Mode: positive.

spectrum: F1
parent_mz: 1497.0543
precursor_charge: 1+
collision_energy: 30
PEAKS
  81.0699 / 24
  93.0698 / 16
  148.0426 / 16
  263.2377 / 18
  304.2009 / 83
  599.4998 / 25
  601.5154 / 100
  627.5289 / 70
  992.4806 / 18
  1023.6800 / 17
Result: Ion formula probably C83H152NO17P2+. Some main peaks are unassigned, so the spectrum may be mixed. Retention 9.6 min.

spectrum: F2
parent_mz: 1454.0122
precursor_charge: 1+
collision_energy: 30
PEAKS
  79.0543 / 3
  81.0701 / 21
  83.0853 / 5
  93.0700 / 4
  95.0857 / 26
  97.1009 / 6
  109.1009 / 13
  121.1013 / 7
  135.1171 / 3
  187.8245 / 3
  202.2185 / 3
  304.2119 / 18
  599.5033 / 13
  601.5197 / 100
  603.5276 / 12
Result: Ion formula C81H147O17P2+; adduct and structure open. Some main peaks are unassigned, so the spectrum may be mixed. Retention 9.7 min.

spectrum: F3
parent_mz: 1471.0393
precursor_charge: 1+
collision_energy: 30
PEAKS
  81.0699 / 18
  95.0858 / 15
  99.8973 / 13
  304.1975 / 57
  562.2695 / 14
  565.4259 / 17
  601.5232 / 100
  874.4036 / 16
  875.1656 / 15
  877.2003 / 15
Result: Ion formula probably C81H150NO17P2+. Some main peaks are unassigned, so the spectrum may be mixed. Retention 9.7 min.

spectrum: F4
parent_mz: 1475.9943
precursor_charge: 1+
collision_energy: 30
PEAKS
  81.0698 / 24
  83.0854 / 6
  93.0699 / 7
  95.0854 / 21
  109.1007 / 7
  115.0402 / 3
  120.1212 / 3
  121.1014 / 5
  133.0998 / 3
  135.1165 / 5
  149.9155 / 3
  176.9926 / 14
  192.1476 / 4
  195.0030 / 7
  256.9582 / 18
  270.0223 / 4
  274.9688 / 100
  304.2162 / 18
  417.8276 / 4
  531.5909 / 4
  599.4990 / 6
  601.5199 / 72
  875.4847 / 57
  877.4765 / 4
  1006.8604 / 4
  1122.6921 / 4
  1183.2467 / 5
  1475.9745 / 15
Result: Tentatively the lipid CL 72:6 (C81H146O17P2, [M+Na]+). Retention 9.7 min.
Annotated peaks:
m/z 274.9688 C3H10NaO9P2+
m/z 256.9582 C3H8NaO8P2+
m/z 195.0030 C3H9NaO6P+
m/z 176.9926 C3H7NaO5P+
m/z 135.1165 C10H15+
m/z 121.1014 C9H13+
m/z 109.1007 C8H13+
m/z 95.0854 C7H11+
m/z 93.0699 C7H9+
m/z 83.0854 C6H11+
m/z 81.0698 C6H9+

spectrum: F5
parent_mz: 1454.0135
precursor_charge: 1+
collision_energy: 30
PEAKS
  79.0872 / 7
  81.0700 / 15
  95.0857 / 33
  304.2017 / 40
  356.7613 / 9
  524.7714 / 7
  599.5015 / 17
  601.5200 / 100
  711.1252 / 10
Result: Ion formula probably C81H147O17P2+. Another ion of the same compound would help confirm this. Some main peaks are unassigned, so the spectrum may be mixed. Retention 9.7 min.

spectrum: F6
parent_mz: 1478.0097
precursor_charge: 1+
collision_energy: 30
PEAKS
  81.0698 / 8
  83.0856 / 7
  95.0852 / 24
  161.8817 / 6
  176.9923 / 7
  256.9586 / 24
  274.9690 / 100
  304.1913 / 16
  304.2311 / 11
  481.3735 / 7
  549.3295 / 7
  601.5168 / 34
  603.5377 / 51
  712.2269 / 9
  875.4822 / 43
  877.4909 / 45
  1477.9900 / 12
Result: Tentatively the lipid CL 72:5 (C81H148O17P2, [M+Na]+). Retention 9.8 min.
Annotated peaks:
m/z 274.9690 C3H10NaO9P2+
m/z 256.9586 C3H8NaO8P2+
m/z 176.9923 C3H7NaO5P+
m/z 95.0852 C7H11+
m/z 83.0856 C6H11+
m/z 81.0698 C6H9+

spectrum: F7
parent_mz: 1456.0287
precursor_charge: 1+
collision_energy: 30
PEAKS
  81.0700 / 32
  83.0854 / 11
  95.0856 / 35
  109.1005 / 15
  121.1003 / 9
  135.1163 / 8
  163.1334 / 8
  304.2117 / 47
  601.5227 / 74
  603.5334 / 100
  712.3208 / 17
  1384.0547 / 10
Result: Ion formula C81H149O17P2+; adduct and structure open. Some main peaks are unassigned, so the spectrum may be mixed. Retention 9.8 min.

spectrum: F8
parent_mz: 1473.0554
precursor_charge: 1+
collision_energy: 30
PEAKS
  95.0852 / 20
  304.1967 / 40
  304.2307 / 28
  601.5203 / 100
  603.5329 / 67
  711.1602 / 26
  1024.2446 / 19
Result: Ion formula probably C81H152NO17P2+. Some main peaks are unassigned, so the spectrum may be mixed. Retention 9.8 min.

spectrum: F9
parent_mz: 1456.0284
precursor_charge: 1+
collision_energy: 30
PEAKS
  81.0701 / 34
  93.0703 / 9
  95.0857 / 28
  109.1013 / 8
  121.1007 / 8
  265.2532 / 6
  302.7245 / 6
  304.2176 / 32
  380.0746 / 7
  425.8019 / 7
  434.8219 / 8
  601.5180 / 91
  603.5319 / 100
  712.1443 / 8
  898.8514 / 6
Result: Ion formula C81H149O17P2+; adduct and structure open. Some main peaks are unassigned, so the spectrum may be mixed. Retention 9.9 min.

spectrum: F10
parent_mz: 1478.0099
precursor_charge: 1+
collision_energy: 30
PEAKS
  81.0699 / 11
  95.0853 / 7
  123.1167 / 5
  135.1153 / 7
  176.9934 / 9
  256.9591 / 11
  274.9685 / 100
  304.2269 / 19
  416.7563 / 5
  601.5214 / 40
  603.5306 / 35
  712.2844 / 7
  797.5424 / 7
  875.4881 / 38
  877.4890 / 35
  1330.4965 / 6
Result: Ion formula probably C81H148NaO17P2+. Retention 9.9 min.

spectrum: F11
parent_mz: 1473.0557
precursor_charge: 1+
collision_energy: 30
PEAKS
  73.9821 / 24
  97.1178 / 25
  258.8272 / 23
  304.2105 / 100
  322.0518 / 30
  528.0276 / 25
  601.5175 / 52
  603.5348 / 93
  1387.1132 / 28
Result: Ion formula probably C81H152NO17P2+. Some main peaks are unassigned, so the spectrum may be mixed. Retention 9.9 min.

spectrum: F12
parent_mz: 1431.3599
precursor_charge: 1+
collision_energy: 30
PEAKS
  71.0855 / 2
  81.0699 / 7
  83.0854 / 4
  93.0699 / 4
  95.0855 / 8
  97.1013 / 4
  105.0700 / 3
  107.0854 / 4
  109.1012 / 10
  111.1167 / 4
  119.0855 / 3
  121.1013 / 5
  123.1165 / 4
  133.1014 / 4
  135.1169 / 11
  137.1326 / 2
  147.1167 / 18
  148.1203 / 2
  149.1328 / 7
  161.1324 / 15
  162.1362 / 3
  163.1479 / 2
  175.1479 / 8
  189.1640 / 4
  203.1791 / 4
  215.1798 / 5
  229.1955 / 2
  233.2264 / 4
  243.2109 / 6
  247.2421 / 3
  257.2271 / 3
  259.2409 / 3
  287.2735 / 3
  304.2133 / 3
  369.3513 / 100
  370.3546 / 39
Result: Fragments with one fitting formula: 161.1324 C12H17+, 149.1328 C11H17+, 147.1167 C11H15+, 135.1169 C10H15+, 121.1013 C9H13+, 109.1012 C8H13+, 95.0855 C7H11+, 81.0699 C6H9+. Formula: undetermined. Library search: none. Retention 11.6 min.

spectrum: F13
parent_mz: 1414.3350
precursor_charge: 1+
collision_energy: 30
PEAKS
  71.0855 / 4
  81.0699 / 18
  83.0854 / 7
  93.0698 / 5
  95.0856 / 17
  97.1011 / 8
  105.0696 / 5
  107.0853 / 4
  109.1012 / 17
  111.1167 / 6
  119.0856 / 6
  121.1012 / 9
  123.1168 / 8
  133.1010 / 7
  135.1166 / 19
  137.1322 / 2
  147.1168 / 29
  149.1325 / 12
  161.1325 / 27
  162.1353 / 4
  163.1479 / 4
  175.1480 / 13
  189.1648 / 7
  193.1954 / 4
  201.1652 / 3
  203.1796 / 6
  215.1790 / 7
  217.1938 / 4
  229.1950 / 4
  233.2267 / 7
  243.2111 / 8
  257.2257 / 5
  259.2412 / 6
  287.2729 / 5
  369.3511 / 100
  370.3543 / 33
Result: Fragments with one fitting formula: 161.1325 C12H17+, 149.1325 C11H17+, 147.1168 C11H15+, 135.1166 C10H15+, 133.1010 C10H13+, 123.1168 C9H15+, 121.1012 C9H13+, 119.0856 C9H11+, 111.1167 C8H15+, 109.1012 C8H13+, 105.0696 C8H9+, 97.1011 C7H13+, 95.0856 C7H11+, 93.0698 C7H9+, 83.0854 C6H11+, 81.0699 C6H9+. Formula: undetermined. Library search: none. Retention 11.6 min.

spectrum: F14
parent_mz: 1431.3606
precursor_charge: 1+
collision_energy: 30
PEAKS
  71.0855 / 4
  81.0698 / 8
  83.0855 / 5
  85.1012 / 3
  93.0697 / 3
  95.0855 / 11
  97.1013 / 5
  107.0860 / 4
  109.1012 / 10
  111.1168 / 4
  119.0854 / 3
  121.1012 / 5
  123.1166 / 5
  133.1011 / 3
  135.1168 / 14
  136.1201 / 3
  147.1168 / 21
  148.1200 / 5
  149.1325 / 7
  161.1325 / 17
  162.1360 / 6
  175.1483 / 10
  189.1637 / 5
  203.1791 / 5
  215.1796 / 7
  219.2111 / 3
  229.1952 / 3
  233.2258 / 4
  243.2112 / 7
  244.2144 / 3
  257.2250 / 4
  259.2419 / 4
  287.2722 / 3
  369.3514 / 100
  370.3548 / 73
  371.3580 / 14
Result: Fragments with one fitting formula: 161.1325 C12H17+, 149.1325 C11H17+, 147.1168 C11H15+, 135.1168 C10H15+, 121.1012 C9H13+, 109.1012 C8H13+, 95.0855 C7H11+, 81.0698 C6H9+. Formula: undetermined. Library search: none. Retention 11.6 min.

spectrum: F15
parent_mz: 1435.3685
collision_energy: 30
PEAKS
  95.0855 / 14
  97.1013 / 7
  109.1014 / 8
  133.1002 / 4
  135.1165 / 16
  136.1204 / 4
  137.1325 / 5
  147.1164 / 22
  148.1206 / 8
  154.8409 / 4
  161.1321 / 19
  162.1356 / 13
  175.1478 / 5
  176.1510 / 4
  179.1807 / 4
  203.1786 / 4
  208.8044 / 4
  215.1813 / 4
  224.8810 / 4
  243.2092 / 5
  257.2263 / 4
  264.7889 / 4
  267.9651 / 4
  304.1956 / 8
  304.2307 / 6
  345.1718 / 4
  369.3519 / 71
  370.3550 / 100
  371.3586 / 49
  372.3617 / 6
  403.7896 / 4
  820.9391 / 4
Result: Fragments with one fitting formula: 161.1321 C12H17+, 147.1164 C11H15+, 137.1325 C10H17+, 135.1165 C10H15+, 109.1014 C8H13+, 97.1013 C7H13+, 95.0855 C7H11+. Formula: undetermined. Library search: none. Retention 11.6 min.

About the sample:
Organism: Homo sapiens
Mass spectrometer: Thermo Q Exactive HF hybrid Orbitrap
Run details: material: iPSC-derived cardiomyocytes; time: 6 days; genotype: HADHA mutant; method: reversed phase C18, positive mode; mass range: highmz; treatment: fatty acid supplementation
Title: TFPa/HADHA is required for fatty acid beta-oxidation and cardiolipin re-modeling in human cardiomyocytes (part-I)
